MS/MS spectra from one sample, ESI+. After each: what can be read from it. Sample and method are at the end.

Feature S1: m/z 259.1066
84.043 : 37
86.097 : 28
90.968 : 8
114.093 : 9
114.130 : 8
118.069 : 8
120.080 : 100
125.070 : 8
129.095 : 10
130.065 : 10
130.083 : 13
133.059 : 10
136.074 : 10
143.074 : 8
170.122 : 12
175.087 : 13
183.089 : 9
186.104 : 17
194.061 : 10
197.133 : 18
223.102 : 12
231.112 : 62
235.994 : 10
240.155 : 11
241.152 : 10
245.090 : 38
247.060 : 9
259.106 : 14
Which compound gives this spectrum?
C14H15N2O3+; most likely C14H14N2O3 as [M+H]+. No structure assigned. This scan alone may not settle the call. RT 74 s.
Annotated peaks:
  m/z 84.043 C4H6NO+ (loss of C10H9NO2)
  m/z 120.080 C8H10N+ (loss of C6H5NO3)
  m/z 125.070 C6H9N2O+ (loss of C8H6O2)
  m/z 130.065 C9H8N+ (loss of C5H7NO3)
  m/z 133.059 C4H9N2O3+ (loss of C10H6)
  m/z 136.074 C8H10NO+ (loss of C6H5NO2)
  m/z 175.087 C10H11N2O+ (loss of C4H4O2)
  m/z 194.061 C13H8NO+ (loss of CH7NO2)
  m/z 231.112 C13H15N2O2+ (loss of CO)
  m/z 245.090 C13H13N2O3+ (loss of CH2)
  m/z 259.106 C14H15N2O3+ precursor

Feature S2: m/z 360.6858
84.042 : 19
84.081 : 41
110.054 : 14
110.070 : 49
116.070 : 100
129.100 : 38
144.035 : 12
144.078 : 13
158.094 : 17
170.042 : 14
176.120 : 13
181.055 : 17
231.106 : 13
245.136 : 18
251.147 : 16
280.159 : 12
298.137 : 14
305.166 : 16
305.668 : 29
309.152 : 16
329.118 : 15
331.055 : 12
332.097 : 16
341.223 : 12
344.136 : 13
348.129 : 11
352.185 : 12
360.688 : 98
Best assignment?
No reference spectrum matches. No formula scored well. Fragments with one fitting formula: 116.070 C5H10NO2+, 84.081 C5H10N+. RT 77 s.

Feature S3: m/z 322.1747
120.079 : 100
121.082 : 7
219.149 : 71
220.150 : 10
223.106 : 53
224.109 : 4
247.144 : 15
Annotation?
Likely Val-Phe-Gly, CC(C)C(N)C(=O)NC(Cc1ccccc1)C(=O)NCC(=O)O or a close isomer (C16H23N3O4, [M+H]+). Likely class: Polypeptides. RT 77 s.
Ranked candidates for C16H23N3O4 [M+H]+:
  Val-Phe-Gly, CC(C)C(N)C(=O)NC(Cc1ccccc1)C(=O)NCC(=O)O: 79%
  none of these: 21%
Annotated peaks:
  m/z 120.079 C8H10N+
  m/z 219.149 C13H19N2O+ (loss of C3H5NO3)
  m/z 223.106 C11H15N2O3+ (loss of C5H9NO)
  m/z 247.144 C14H19N2O2+ (loss of C2H5NO2)

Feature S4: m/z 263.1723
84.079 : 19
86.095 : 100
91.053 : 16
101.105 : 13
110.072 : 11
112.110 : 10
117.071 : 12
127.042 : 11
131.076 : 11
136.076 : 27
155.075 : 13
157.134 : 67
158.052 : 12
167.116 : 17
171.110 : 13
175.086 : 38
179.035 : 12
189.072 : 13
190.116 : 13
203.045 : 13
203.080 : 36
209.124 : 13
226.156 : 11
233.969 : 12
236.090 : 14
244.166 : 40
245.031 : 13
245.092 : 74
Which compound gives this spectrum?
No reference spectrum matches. No formula scored well. Fragments with one fitting formula: 86.095 C5H12N+, 84.079 C5H10N+. RT 78 s.

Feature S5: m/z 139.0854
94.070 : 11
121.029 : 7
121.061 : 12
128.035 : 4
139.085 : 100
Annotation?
Best ion formula, uncertain: C7H11N2O+. This scan alone may not settle the call. RT 78 s.

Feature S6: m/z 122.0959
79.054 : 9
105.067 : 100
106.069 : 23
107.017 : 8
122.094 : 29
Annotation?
The ion is C8H12N+. This scan alone may not settle the call. RT 79 s.

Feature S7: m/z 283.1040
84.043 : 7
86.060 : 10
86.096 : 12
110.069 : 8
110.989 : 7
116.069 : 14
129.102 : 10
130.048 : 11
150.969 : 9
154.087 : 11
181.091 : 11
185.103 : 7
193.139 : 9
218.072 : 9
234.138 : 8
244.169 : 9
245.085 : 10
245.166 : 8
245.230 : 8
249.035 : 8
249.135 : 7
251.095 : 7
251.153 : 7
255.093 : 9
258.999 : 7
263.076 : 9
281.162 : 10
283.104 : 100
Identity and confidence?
The ion is C14H16N2NaO3+. This ion alone may not settle the call. RT 82 s.

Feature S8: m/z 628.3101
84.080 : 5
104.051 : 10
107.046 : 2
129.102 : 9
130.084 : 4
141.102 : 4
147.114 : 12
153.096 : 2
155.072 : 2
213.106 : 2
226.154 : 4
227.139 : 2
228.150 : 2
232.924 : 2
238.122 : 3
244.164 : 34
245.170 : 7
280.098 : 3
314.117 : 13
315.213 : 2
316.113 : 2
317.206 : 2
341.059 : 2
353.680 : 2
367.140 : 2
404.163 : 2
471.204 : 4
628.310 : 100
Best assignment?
C27H46N7O8S+; most likely C27H45N7O8S as [M+H]+. No structure assigned. Likely class: Polypeptides. RT 83 s.
Ranked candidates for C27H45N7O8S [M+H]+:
  CSCCC(NC(=O)C(C)NC(=O)C1CCC(=O)N1)C(=O)NC(C)C(=O)N1CCCC1C(=O)NC(CCCCN)C(=O)O (in silico): 20%
  none of these: 80%
Annotated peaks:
  m/z 84.080 C5H10N+
  m/z 104.051 C7H6N+
  m/z 107.046 C2H7N2O3+
  m/z 129.102 C6H13N2O+
  m/z 141.102 C7H13N2O+
  m/z 147.114 C6H15N2O2+
  m/z 226.154 C11H20N3O2+
  m/z 227.139 C11H19N2O3+
  m/z 244.164 C11H22N3O3+
  m/z 245.170 C9H21N6O2+
  m/z 628.310 C27H46N7O8S+ precursor

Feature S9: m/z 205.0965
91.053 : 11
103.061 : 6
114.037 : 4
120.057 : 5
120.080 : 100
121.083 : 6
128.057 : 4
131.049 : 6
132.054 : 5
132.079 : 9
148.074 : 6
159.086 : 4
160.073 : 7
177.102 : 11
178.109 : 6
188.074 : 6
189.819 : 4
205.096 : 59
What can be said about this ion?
[M+H]+ of C11H12N2O2; a weak lead is O=C1CNC(=O)C(Cc2ccccc2)N1 or something close to it. Likely class: Carboxylic acids and derivatives. RT 85 s.
Ranked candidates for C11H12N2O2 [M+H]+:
  O=C1CNC(=O)C(Cc2ccccc2)N1: 53%
  none of these: 47%
Annotated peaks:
  m/z 91.053 C7H7+ (loss of C4H6N2O2)
  m/z 120.080 C8H10N+ (loss of C3H3NO2)
  m/z 131.049 C9H7O+ (loss of C2H6N2O)
  m/z 132.079 C9H10N+ (loss of C2H3NO2)
  m/z 148.074 C9H10NO+ (loss of C2H3NO)
  m/z 177.102 C10H13N2O+ (loss of CO)
  m/z 205.096 C11H13N2O2+ precursor

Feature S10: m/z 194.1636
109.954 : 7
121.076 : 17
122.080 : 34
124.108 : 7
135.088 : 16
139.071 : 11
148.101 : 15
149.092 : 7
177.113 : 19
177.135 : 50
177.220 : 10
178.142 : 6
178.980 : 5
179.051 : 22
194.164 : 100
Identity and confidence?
The ion is C11H20N3+. This scan alone may not settle the call. RT 86 s.

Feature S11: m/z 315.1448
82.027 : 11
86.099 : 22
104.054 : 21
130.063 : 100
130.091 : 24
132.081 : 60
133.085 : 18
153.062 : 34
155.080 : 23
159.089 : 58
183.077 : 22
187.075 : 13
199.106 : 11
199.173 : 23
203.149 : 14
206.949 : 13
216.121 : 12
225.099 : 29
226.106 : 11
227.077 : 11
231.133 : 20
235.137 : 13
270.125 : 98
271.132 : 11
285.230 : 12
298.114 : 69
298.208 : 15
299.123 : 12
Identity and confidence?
Best ion formula, uncertain: C16H19N4O3+. This spectrum alone may not be enough to confirm it. RT 88 s.
Ranked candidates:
  CC1OC(c2ccccc2O)=NC1C(=O)NCCc1c[nH]cn1 as [M+H]+: 22%
  CC(O)C(NC(=O)c1ccccc1O)C(=O)NCCc1cnc[nH]1 as [M+H-H2O]+: 16%
  none of these: 62%
Annotated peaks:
  m/z 82.027 C4H4NO+
  m/z 132.081 C9H10N+ (loss of C7H9N3O3)
  m/z 155.080 C7H11N2O2+ (loss of C9H8N2O)
  m/z 183.077 C8H11N2O3+ (loss of C8H8N2)
  m/z 187.075 C12H11O2+ (loss of C4H8N4O)
  m/z 199.106 C9H15N2O3+ (loss of C7H4N2)
  m/z 270.125 C15H16N3O2+ (loss of CH3NO)

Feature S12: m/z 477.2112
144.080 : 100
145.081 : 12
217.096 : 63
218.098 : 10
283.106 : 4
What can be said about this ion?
Best ion formula, uncertain: C26H29N4O5+. RT 90 s.
Annotated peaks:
  m/z 144.080 C10H10N+
  m/z 217.096 C12H13N2O2+

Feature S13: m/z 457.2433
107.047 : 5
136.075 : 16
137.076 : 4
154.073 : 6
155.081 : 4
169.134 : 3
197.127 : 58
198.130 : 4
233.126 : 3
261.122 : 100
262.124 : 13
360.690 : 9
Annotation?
[M+H]+ of C24H32N4O5; a weak lead is Mabetailiamide, CC(C)C1NC(=O)C2CCCN2C(=O)C(Cc2ccc(O)cc2)NC(=O)C2CCCN2C1=O or something close to it. Likely class: Carboxylic acids and derivatives. RT 93 s.
Ranked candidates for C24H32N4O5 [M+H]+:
  Mabetailiamide, CC(C)C1NC(=O)C2CCCN2C(=O)C(Cc2ccc(O)cc2)NC(=O)C2CCCN2C1=O: 59%
  none of these: 41%
Annotated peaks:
  m/z 136.075 C8H10NO+
  m/z 155.081 C7H11N2O2+
  m/z 197.127 C10H17N2O2+
  m/z 261.122 C14H17N2O3+ (loss of C10H16N2O2)

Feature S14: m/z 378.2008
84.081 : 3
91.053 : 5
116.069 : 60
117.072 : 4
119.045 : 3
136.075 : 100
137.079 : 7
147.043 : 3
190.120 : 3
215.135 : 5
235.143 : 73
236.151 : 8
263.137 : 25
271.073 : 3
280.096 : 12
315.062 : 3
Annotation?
[M+H]+ of C19H27N3O5; a weak lead is Tyr-Val-Pro, CC(C)C(NC(=O)C(N)Cc1ccc(O)cc1)C(=O)N1CCCC1C(=O)O or something close to it. Likely class: Carboxylic acids and derivatives. RT 100 s.
Ranked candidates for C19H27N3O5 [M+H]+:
  Tyr-Val-Pro, CC(C)C(NC(=O)C(N)Cc1ccc(O)cc1)C(=O)N1CCCC1C(=O)O: 68%
  Val-Tyr-Pro, CC(C)C(N)C(=O)NC(Cc1ccc(O)cc1)C(=O)N1CCCC1C(=O)O: 12%
  none of these: 20%
Annotated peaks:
  m/z 91.053 C7H7+
  m/z 116.069 C5H10NO2+
  m/z 136.075 C8H10NO+
  m/z 235.143 C13H19N2O2+ (loss of C6H9NO3)
  m/z 263.137 C14H19N2O3+ (loss of C5H9NO2)

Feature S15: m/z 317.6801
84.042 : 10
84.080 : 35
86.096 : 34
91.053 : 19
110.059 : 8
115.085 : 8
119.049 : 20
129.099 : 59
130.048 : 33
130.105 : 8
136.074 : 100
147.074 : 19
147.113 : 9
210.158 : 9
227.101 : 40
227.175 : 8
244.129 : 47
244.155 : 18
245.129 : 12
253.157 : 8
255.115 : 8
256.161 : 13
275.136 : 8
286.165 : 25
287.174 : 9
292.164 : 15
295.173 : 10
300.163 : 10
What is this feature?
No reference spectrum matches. No formula scored well. Fragments with one fitting formula: 115.085 C5H11N2O+, 86.096 C5H12N+, 84.080 C5H10N+. RT 103 s.

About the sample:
Species named by the depositors: Escherichia coli
MS platform: maXis 4G
Preparation in this study: Culture supernatants from TSB overnight cultures at 37 C, solid-phase extraction (Oasis HLB, methanol elution); reverse-phase C18 UHPLC, positive-mode qTOF MS/MS (Bruker), 13 min gradient.
Sample: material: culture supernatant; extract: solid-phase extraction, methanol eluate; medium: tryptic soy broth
Data set: AMG Bloom Attack
